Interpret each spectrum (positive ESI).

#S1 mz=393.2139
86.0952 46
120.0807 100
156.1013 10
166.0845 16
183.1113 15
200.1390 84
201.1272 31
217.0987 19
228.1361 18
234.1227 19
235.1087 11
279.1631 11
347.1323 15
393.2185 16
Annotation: Best ion formula, uncertain: C19H29N4O5+. tR 2.6 min.
Ranked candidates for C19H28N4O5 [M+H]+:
  5% Asn-Ile-Phe, CCC(C)C(NC(=O)C(N)CC(N)=O)C(=O)NC(Cc1ccccc1)C(=O)O
  4% Leu-Asn-Phe, CC(C)CC(N)C(=O)NC(CC(N)=O)C(=O)NC(Cc1ccccc1)C(=O)O
  3% Ile-Asn-Phe, CCC(C)C(N)C(=O)NC(CC(N)=O)C(=O)NC(Cc1ccccc1)C(=O)O
  88% none of these
Fragment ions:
  86.0952 = C5H12N+
  120.0807 = C8H10N+
  156.1013 = C8H14NO2+
  183.1113 = C9H15N2O2+
  200.1390 = C9H18N3O2+
  201.1272 = C14H17O+
  234.1227 = C12H16N3O2+

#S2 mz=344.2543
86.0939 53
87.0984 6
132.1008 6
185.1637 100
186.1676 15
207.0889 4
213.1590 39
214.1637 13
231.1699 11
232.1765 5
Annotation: Best ion formula, uncertain: C17H34N3O4+. This scan alone may not settle the call. tR 2.6 min.
Ranked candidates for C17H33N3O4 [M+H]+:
  6% Val-Ile-Ile, CCC(C)C(NC(=O)C(NC(=O)C(N)C(C)C)C(C)CC)C(=O)O
  6% Leu-Val-Ile, CCC(C)C(NC(=O)C(NC(=O)C(N)CC(C)C)C(C)C)C(=O)O
  4% Ile-Val-Ile, CCC(C)C(N)C(=O)NC(C(=O)NC(C(=O)O)C(C)CC)C(C)C
  4% Val-Ile-Leu, CCC(C)C(NC(=O)C(N)C(C)C)C(=O)NC(CC(C)C)C(=O)O
  3% Ile-Val-Leu, CCC(C)C(N)C(=O)NC(C(=O)NC(CC(C)C)C(=O)O)C(C)C
  77% none of these
Fragment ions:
  132.1008 = C6H14NO2+
  185.1637 = C10H21N2O+
  213.1590 = C11H21N2O2+
  231.1699 = C11H23N2O3+

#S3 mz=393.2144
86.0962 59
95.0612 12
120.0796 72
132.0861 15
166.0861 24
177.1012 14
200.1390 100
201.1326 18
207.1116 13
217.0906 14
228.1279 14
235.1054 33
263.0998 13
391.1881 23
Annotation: Best ion formula, uncertain: C19H29N4O5+. This scan alone may not settle the call. tR 2.6 min.
Ranked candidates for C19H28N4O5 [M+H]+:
  5% Asn-Ile-Phe, CCC(C)C(NC(=O)C(N)CC(N)=O)C(=O)NC(Cc1ccccc1)C(=O)O
  5% Asn-Leu-Phe, CC(C)CC(NC(=O)C(N)CC(N)=O)C(=O)NC(Cc1ccccc1)C(=O)O
  4% Leu-Asn-Phe, CC(C)CC(N)C(=O)NC(CC(N)=O)C(=O)NC(Cc1ccccc1)C(=O)O
  3% Ile-Asn-Phe, CCC(C)C(N)C(=O)NC(CC(N)=O)C(=O)NC(Cc1ccccc1)C(=O)O
  83% none of these
Fragment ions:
  86.0962 = C5H12N+
  120.0796 = C8H10N+
  166.0861 = C9H12NO2+
  177.1012 = C10H13N2O+
  200.1390 = C9H18N3O2+
  201.1326 = C8H17N4O2+
  207.1116 = C11H15N2O2+
  235.1054 = C12H15N2O3+
  263.0998 = C13H15N2O4+

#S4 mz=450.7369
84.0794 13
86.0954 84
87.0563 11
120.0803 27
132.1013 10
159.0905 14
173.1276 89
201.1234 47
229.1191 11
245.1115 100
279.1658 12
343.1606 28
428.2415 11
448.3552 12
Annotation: By mass alone: 159.0905 C10H11N2+, 120.0803 C8H10N+, 86.0954 C5H12N+, 84.0794 C5H10N+. tR 2.6 min.

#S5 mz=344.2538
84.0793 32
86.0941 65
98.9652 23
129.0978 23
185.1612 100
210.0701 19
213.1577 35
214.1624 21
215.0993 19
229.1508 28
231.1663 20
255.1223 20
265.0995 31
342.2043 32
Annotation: Best ion formula, uncertain: C17H34N3O4+. This scan alone may not settle the call. Some main peaks are unassigned, so the spectrum may be mixed. tR 2.6 min.

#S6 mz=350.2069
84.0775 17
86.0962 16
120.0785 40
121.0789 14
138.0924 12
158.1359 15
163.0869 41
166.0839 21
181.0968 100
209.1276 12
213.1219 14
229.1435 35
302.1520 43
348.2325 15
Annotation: Best ion formula, uncertain: C18H28N3O4+. tR 2.6 min.
Ranked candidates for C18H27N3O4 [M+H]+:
  5% Leu-Ala-Phe, CC(C)CC(N)C(=O)NC(C)C(=O)NC(Cc1ccccc1)C(=O)O
  4% Ala-Leu-Phe, CC(C)CC(NC(=O)C(C)N)C(=O)NC(Cc1ccccc1)C(=O)O
  3% Ala-Ile-Phe, CCC(C)C(NC(=O)C(C)N)C(=O)NC(Cc1ccccc1)C(=O)O
  88% none of these
Fragment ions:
  86.0962 = C5H12N+
  181.0968 = C9H13N2O2+
  209.1276 = C11H17N2O2+
  213.1219 = C10H17N2O3+
  229.1435 = C12H21O4+

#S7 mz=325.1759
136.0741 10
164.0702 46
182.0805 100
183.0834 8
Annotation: Best ion formula, uncertain: C16H25N2O5+. This scan alone may not settle the call. tR 2.6 min.
Fragment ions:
  136.0741 = C8H10NO+
  164.0702 = C9H10NO2+
  182.0805 = C9H12NO3+

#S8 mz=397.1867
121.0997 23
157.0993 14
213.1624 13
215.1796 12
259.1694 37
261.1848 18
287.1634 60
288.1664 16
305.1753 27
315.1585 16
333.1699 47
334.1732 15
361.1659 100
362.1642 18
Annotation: Ion C20H29O8+, likely [M+H]+ of C20H28O8; structure open. tR 2.7 min.
Fragment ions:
  121.0997 = C9H13+
  213.1624 = C16H21+
  215.1796 = C16H23+
  259.1694 = C17H23O2+
  261.1848 = C17H25O2+
  287.1634 = C18H23O3+
  315.1585 = C19H23O4+ (loss of CH6O4)
  333.1699 = C19H25O5+ (loss of CH2O2 + H2O)

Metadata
Organism or sample type: Homo sapiens
Mass spectrometer: maXis
This injection: clinical group: healthy; extract: methanol-water (1:1); method: reverse phase C18, ESI positive, maXis II; material: feces
Dataset: twin study
Tags: fecal, NAFLD, twins
Repository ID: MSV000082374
